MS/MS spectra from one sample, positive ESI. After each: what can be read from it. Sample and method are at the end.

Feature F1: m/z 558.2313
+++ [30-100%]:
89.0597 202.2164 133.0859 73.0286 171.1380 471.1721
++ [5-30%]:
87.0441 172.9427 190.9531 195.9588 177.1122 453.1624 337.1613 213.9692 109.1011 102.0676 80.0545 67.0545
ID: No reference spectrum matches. No formula scored well. Low-mass fragments fit 171.1380 C10H19O2+, 109.1011 C8H13+, 89.0597 C4H9O2+, 87.0441 C4H7O2+, 73.0286 C3H5O2+, 67.0545 C5H7+. It comes off at 4.6 min.

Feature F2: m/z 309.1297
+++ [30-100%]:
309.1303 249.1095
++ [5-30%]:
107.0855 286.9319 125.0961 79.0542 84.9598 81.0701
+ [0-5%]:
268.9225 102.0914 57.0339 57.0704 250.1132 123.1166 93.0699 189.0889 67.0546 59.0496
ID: Tentative composition C14H22NaO6+. It comes off at 4.6 min.
Annotated peaks: m/z 309.1303 precursor; m/z 249.1095 C12H18NaO4+; m/z 189.0889 C10H14NaO2+; m/z 125.0961 C8H13O+; m/z 123.1166 C9H15+; m/z 107.0855 C8H11+; m/z 93.0699 C7H9+; m/z 81.0701 C6H9+; m/z 79.0542 C6H7+; m/z 67.0546 C5H7+; m/z 59.0496 C3H7O+; m/z 57.0704 C4H9+; m/z 57.0339 C3H5O+

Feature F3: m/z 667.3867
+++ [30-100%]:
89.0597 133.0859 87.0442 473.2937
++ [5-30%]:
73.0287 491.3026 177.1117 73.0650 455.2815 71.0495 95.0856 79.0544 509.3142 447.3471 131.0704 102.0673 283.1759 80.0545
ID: Tentatively CCCCCC(=O)OCCOCCOCCOCCOCCOCCOCCOCCOCCOCCOCCOCCO (C30H60O14, [M+Na]+). Likely class: Fatty Acyls. Another ion of the same compound would help confirm this. It comes off at 4.6 min.
Annotated peaks: m/z 473.2937 C21H45O11+; m/z 447.3471 C28H47O4+; m/z 283.1759 C12H27O7+; m/z 177.1117 C8H17O4+; m/z 131.0704 C6H11O3+; m/z 95.0856 C7H11+; m/z 89.0597 C4H9O2+; m/z 87.0442 C4H7O2+; m/z 79.0544 C6H7+; m/z 73.0650 C4H9O+; m/z 73.0287 C3H5O2+; m/z 71.0495 C4H7O+

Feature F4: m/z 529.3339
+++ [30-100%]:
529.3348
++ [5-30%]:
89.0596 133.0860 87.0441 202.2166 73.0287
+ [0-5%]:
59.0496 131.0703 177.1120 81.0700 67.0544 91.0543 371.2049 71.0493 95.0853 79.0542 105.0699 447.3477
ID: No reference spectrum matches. Tentative formulas, best first: C28H49O9+ 0.23; C26H50NaO9+ 0.13. Low-mass fragments fit 131.0703 C6H11O3+, 105.0699 C8H9+, 95.0853 C7H11+, 91.0543 C7H7+, 89.0596 C4H9O2+, 87.0441 C4H7O2+, 81.0700 C6H9+, 79.0542 C6H7+, 73.0287 C3H5O2+, 71.0493 C4H7O+, 67.0544 C5H7+, 59.0496 C3H7O+. It comes off at 4.6 min.

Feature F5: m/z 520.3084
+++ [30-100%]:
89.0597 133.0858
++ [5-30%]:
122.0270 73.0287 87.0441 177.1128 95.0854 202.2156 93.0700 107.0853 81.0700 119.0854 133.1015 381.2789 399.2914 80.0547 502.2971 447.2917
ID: Tentative composition C29H46NO5S+. It comes off at 4.6 min.
Annotated peaks: m/z 502.2971 C29H44NO4S+; m/z 447.2917 C27H43O3S+; m/z 399.2914 C23H43O3S+; m/z 381.2789 C26H37O2+; m/z 202.2156 C12H28NO+; m/z 122.0270 C3H8NO2S+; m/z 119.0854 C9H11+; m/z 107.0853 C8H11+; m/z 95.0854 C7H11+; m/z 93.0700 C7H9+; m/z 87.0441 C4H7O2+; m/z 81.0700 C6H9+; m/z 73.0287 C3H5O2+

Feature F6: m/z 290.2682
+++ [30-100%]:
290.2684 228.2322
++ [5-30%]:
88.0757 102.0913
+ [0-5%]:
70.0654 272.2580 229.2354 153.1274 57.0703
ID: [M+H]+ of C16H35NO3; probably 2-[decyl-[2-(2-hydroxyethoxy)ethyl]amino]ethanol, CCCCCCCCCCN(CCO)CCOCCO or a near isomer. Likely class: Organonitrogen compounds. It comes off at 4.6 min.
Annotated peaks: m/z 290.2684 precursor; m/z 272.2580 C16H34NO2+; m/z 228.2322 C14H30NO+; m/z 153.1274 C10H17O+; m/z 102.0913 C5H12NO+; m/z 88.0757 C4H10NO+; m/z 70.0654 C4H8N+
Structure candidates for C16H35NO3 [M+H]+, most likely first: 2-[decyl-[2-(2-hydroxyethoxy)ethyl]amino]ethanol, CCCCCCCCCCN(CCO)CCOCCO (0.73); not listed (0.27)

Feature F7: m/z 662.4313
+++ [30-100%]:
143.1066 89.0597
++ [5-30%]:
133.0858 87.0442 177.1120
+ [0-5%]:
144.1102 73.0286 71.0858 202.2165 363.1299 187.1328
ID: [M+NH4]+ of C30H60O14, probably CCCCCC(=O)OCCOCCOCCOCCOCCOCCOCCOCCOCCOCCOCCOCCO. Likely class: Fatty Acyls. It comes off at 4.6 min.
Annotated peaks: m/z 177.1120 C8H17O4+ (piece *CCOCCOCCOCCO); m/z 143.1066 C8H15O2+ (piece *CCOC(=O)CCCCC); m/z 89.0597 C4H9O2+ (piece *CCOCCO); m/z 87.0442 C4H7O2+
Structure candidates for C30H60O14 [M+NH4]+, most likely first: CCCCCC(=O)OCCOCCOCCOCCOCCOCCOCCOCCOCCOCCOCCOCCO (0.74); not listed (0.26)

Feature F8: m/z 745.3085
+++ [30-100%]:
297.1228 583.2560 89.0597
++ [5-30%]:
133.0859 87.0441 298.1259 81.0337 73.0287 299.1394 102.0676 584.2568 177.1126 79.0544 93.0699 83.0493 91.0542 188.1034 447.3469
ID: Tentative composition C39H45N4O11+. It comes off at 4.6 min.
Annotated peaks: m/z 583.2560 C33H35N4O6+; m/z 299.1394 C17H19N2O3+; m/z 297.1228 C17H17N2O3+; m/z 188.1034 C7H14N3O3+; m/z 93.0699 C7H9+; m/z 91.0542 C7H7+; m/z 87.0441 C4H7O2+; m/z 83.0493 C5H7O+; m/z 81.0337 C5H5O+; m/z 79.0544 C6H7+; m/z 73.0287 C3H5O2+

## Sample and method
Species: Homo sapiens
Mass spectrometer: Q Exactive
Study design: Untargeted metabolomics of stool from healthy participants, part of a study of eating behavior development.
Material: stool
Extract: ethanol-water (9:1)
Method: C18 RP-UHPLC, Q Exactive, positive mode
Clinical group: healthy
Project: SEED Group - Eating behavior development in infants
